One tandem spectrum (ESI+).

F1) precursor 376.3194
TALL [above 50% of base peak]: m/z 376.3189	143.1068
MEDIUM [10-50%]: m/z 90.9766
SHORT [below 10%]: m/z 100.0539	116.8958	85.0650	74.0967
By mass alone: 143.1068 C8H15O2+, 85.0650 C5H9O+, 74.0967 C4H12N+. No formula scored well. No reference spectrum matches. RT 360 s.

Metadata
Sample origin: Homo sapiens
Instrument: Q Exactive
Material: human milk
